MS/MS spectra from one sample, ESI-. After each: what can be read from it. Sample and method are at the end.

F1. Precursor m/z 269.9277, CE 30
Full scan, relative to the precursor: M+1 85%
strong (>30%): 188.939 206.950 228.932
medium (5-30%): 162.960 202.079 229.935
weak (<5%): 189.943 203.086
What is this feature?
Reads as inorganic or metal-containing ion. Estimated probability 0.80. RT 473 s.

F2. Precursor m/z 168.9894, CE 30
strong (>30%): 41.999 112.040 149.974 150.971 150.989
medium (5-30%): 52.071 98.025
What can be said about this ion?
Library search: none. Formula: undetermined. The spectrum may be mixed. RT 494 s.

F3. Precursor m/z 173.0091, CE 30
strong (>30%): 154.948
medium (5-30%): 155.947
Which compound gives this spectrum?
The ion is C6H5O6-. Another ion of the same compound would help confirm this. Much of the strong signal is not assigned to this ion. The spectrum may be mixed. RT 498 s.

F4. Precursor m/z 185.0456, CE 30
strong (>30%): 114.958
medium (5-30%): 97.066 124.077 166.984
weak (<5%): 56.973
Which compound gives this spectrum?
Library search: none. Formula: undetermined. Small ions: 97.066 C6H9O-. The spectrum may be mixed. RT 498 s.

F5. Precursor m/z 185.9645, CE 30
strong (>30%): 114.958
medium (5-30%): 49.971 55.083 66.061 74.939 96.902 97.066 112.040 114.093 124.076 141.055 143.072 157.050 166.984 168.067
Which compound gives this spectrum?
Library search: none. Formula: undetermined. The spectrum may be mixed. RT 486 s.

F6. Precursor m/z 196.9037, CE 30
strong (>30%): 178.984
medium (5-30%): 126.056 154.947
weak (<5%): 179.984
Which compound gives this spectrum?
Reads as inorganic or metal-containing ion. Estimated probability 0.80. The spectrum may be mixed. RT 492 s.

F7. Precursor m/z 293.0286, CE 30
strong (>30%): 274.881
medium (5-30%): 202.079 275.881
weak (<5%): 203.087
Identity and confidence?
Reads as inorganic or metal-containing ion. Estimated probability 0.80. The spectrum may be mixed. RT 505 s.

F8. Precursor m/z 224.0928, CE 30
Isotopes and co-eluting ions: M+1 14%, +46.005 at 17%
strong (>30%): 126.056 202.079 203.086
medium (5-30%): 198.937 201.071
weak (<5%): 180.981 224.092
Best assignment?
Ion formula probably C11H14NO4-. Another ion of the same compound would help confirm this. Much of the strong signal is not assigned to this ion. RT 486 s.

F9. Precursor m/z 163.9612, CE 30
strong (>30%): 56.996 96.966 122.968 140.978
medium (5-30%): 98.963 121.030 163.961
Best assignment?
Reads as inorganic or metal-containing ion. Estimated probability 0.80. RT 481 s.

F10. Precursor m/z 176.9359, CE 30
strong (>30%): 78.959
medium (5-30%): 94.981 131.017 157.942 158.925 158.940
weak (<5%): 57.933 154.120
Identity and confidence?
Reads as inorganic or metal-containing ion. Estimated probability 0.80. The spectrum may be mixed. RT 507 s.

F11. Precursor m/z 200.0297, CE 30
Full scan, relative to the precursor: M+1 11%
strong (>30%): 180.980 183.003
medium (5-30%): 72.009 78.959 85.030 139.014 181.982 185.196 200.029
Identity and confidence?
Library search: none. Formula: undetermined. Mass differences fit NH3 to 183.003. Small ions: 72.009 C2H2NO2-. RT 480 s.

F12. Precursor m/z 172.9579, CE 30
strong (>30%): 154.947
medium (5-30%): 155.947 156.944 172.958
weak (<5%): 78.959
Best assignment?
Reads as inorganic or metal-containing ion. Estimated probability 0.65. RT 505 s.

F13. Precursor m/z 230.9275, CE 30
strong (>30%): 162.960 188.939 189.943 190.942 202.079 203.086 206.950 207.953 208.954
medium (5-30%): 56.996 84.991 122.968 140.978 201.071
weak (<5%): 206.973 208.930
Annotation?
Reads as inorganic or metal-containing ion. Estimated probability 0.80. The spectrum may be mixed. RT 473 s.

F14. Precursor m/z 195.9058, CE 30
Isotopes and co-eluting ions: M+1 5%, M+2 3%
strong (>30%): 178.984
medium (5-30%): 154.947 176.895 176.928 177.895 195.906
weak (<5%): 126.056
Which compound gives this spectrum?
Reads as inorganic or metal-containing ion. Estimated probability 0.80. RT 490 s.

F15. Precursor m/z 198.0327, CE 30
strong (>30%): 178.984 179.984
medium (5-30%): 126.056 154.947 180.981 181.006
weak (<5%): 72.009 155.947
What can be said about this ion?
Reads as inorganic or metal-containing ion. Estimated probability 0.80. The spectrum may be mixed. RT 483 s.

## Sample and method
Acquired on: Thermo Orbitrap Exploris 120
Run type: pooled QC
Run details: chromatography: HILIC; ACQUITY UPLC BEH Amide (150 x 2.1 mm, 1.7 μm); material: Tumor cells
Dataset: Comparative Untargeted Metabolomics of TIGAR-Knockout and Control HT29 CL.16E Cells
